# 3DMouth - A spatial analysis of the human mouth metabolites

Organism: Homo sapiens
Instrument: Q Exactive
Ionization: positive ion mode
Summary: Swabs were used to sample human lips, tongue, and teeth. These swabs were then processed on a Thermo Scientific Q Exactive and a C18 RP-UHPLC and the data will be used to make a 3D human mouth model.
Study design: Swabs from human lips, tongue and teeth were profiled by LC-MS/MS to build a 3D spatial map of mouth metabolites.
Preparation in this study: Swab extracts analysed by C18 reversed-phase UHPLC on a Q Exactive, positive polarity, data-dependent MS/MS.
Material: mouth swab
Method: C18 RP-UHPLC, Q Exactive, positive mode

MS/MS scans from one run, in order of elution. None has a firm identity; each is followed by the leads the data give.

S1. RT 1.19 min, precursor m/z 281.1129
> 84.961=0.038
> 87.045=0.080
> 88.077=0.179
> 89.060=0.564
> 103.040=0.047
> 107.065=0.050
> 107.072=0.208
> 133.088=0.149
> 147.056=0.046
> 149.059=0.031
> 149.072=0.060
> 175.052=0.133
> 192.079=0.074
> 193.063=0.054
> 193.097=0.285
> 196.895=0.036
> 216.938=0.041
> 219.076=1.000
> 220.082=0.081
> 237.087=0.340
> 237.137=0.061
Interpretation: Best ion formula, uncertain: C13H17N2O5+. A better scan would help confirm this. Confidence 0.72.
Structure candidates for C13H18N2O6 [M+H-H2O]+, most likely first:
Cc1ccc(NC(=O)OCCO)cc1NC(=O)OCCO (16%)
other (84%)
Assigned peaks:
87.045 C4H7O2+
88.077 C4H10NO+
89.060 C4H9O2+
103.040 C4H7O3+
107.072 C4H11O3+
147.056 C8H7N2O+
149.072 C8H9N2O+
175.052 C9H7N2O2+
193.063 C9H9N2O3+ (loss of C4H8O2)
193.097 C10H13N2O2+ (loss of C3H4O3)
219.076 C11H11N2O3+ (loss of C2H6O2)
237.087 C11H13N2O4+ (loss of C2H4O)

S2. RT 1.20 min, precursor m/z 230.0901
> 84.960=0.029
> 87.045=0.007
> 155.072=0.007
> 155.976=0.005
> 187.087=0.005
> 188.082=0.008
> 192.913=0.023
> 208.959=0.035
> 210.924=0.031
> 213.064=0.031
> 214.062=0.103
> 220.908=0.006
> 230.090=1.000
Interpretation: Composition C10H13N3NaO2+; not identified further. Another ion of the same compound would help confirm this.

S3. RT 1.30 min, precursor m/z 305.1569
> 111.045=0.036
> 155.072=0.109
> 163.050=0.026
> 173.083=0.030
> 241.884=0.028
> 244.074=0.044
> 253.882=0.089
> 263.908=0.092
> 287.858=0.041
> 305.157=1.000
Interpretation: Composition C12H26NaO7+; not identified further. Another ion of the same compound would help confirm this.
